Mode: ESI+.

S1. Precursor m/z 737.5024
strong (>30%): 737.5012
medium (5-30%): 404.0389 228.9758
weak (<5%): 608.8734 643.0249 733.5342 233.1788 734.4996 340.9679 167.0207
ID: The ion is C36H74NaO13+. Another ion of the same compound would help confirm this. Retention time: 5.5 min.

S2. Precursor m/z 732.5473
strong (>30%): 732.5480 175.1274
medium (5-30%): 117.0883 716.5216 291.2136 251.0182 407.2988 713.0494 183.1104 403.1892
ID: Tentative composition C36H78NO13+. This scan alone may not settle the call. Some main peaks are unassigned, so the spectrum may be mixed. Retention time: 5.6 min.

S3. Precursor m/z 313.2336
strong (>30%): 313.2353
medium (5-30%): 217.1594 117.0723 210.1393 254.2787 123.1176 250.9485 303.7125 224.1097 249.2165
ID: Tentative composition C16H34NaO4+. Another ion of the same compound would help confirm this. Retention time: 5.7 min.

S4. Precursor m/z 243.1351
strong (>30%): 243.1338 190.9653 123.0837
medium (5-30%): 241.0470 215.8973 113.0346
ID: Tentative composition C14H20NaO2+. This scan alone may not settle the call. Retention time: 5.7 min.

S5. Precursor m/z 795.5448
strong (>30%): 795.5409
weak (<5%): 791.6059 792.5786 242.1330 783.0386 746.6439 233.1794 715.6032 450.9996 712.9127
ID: Tentative composition C39H80NaO14+. Another ion of the same compound would help confirm this. Retention time: 5.8 min.

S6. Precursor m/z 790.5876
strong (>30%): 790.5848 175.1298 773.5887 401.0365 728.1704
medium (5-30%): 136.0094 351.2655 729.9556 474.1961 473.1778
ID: Tentative composition C39H84NO14+. This scan alone may not settle the call. Retention time: 5.8 min.

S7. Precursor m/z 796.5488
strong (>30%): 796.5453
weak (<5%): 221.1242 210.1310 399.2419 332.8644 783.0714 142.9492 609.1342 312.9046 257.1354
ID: Tentative composition C42H80NNaO9P+. Another ion of the same compound would help confirm this. Retention time: 5.8 min.

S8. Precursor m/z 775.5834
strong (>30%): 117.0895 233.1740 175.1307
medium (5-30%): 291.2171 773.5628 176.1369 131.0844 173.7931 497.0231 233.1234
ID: Small ions: 131.0844 C10H11+. No formula scored well. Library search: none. Retention time: 5.8 min.

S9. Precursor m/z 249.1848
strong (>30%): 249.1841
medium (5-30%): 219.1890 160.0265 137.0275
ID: Tentative composition C16H25O2+. Retention time: 5.9 min.

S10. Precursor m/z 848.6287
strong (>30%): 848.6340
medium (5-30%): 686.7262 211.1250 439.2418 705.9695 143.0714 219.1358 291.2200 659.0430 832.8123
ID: Tentative composition C42H90NO15+. This scan alone may not settle the call. Some main peaks are unassigned, so the spectrum may be mixed. Retention time: 6.1 min.

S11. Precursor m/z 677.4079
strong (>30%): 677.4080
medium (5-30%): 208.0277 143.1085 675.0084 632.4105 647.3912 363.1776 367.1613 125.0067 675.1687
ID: Tentative composition C34H61O13+. This scan alone may not settle the call. Retention time: 6.2 min.

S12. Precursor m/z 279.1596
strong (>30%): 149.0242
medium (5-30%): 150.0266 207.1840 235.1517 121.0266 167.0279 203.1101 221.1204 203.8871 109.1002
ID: The ion is C16H23O4+. This scan alone may not settle the call. Retention time: 6.2 min.

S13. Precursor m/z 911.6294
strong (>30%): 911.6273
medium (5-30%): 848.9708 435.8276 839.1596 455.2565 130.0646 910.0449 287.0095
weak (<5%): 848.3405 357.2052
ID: Tentative composition C45H92NaO16+. Another ion of the same compound would help confirm this. Retention time: 6.3 min.

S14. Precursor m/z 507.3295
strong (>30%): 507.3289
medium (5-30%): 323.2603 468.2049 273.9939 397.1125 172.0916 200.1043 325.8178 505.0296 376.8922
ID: The ion is C27H48NaO7+. This scan alone may not settle the call. Retention time: 6.4 min.

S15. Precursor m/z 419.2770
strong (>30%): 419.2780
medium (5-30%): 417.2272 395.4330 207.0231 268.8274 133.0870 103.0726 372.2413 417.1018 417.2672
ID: Tentative composition C25H39O5+. This scan alone may not settle the call. Retention time: 6.4 min.

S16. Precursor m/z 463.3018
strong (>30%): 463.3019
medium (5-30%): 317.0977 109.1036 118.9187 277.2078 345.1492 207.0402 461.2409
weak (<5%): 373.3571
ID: The ion is C25H44NaO6+. Another ion of the same compound would help confirm this. Retention time: 6.4 min.

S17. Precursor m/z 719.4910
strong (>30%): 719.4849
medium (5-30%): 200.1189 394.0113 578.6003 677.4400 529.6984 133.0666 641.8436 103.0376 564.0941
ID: Tentative composition C36H72NaO12+. Another ion of the same compound would help confirm this. Retention time: 6.5 min.

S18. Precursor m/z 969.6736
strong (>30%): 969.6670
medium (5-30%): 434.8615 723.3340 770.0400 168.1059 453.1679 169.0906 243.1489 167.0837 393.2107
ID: Tentative composition C48H98NaO17+. Another ion of the same compound would help confirm this. Retention time: 6.5 min.

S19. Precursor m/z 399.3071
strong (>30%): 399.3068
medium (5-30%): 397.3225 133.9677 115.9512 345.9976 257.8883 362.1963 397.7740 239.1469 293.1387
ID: Tentative composition C21H44NaO5+. Another ion of the same compound would help confirm this. Retention time: 6.6 min.

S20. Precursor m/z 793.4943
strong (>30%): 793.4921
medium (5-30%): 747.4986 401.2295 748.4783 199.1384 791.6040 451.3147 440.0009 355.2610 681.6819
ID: The ion is C38H74NaO15+. Another ion of the same compound would help confirm this. Retention time: 6.7 min.

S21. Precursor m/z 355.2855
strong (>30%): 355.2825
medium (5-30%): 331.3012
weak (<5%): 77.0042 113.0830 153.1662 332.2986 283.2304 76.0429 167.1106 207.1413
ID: Tentative composition C21H39O4+. This scan alone may not settle the call. Retention time: 6.8 min.

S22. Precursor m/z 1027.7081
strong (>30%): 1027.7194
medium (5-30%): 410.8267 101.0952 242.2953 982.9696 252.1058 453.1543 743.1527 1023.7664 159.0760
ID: Tentative composition C51H104NaO18+. Another ion of the same compound would help confirm this. Retention time: 6.8 min.

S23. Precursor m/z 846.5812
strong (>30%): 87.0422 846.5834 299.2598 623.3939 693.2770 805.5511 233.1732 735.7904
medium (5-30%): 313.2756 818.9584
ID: Tentative composition C42H85O16+. The selected precursor is its M+1 isotope peak. Retention time: 6.9 min.

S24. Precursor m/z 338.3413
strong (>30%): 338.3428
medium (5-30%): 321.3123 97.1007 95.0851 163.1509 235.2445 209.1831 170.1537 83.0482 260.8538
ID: C22H44NO+; most likely C22H43NO as [M+H]+. No structure assigned. Retention time: 7.1 min.

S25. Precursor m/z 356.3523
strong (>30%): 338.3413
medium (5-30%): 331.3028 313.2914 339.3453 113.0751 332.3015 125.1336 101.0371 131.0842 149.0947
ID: C22H46NO2+; most likely C22H45NO2 as [M+H]+. No structure assigned. Confidence 0.73. Retention time: 7.1 min.
Peak assignments: 338.3413 C22H44NO+ (loss of H2O)

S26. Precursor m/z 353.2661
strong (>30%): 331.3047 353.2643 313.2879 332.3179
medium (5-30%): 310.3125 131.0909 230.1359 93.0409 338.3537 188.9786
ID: The ion is C19H38NaO4+. Another ion of the same compound would help confirm this. Some main peaks are unassigned, so the spectrum may be mixed. Retention time: 7.2 min.

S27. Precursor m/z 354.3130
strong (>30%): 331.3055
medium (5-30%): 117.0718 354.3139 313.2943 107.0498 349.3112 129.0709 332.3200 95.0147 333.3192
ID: Tentative composition C23H41NNa+. Another ion of the same compound would help confirm this. Some main peaks are unassigned, so the spectrum may be mixed. Retention time: 7.3 min.

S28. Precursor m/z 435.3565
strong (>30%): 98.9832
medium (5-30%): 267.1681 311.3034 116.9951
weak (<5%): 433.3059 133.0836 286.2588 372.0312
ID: [M+H]+ of C24H51O4P; a weak lead is Tris(2-ethylhexyl)phosphate, CCCCC(CC)COP(=O)(OCC(CC)CCCC)OCC(CC)CCCC or something close to it. Class: Organic phosphoric acids and derivatives. This scan alone may not settle the call. Confidence 0.53. Retention time: 7.5 min.
Peak assignments: 98.9832 H4O4P+
Ranked candidates for C24H51O4P [M+H]+: Tris(2-ethylhexyl)phosphate, CCCCC(CC)COP(=O)(OCC(CC)CCCC)OCC(CC)CCCC (0.31); didodecyl hydrogen phosphate, CCCCCCCCCCCCOP(=O)(O)OCCCCCCCCCCCC (0.05); trioctyl phosphate, CCCCCCCCOP(=O)(OCCCCCCCC)OCCCCCCCC (0.04); not listed (0.60)

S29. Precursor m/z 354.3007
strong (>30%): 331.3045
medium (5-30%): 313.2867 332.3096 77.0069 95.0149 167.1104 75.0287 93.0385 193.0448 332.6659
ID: Tentative composition C21H40NO3+. This scan alone may not settle the call. Some main peaks are unassigned, so the spectrum may be mixed. Retention time: 7.5 min.

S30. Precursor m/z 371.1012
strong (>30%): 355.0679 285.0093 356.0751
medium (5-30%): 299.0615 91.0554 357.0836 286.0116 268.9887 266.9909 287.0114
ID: Likely siloxane background ion. Confidence 0.95. Retention time: 7.6 min.

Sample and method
Acquired on: maXis
Study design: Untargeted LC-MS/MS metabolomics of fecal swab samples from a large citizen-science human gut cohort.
Run type: blank
Dataset: AmericanGut3K dataset
Tags: Fecal
Repository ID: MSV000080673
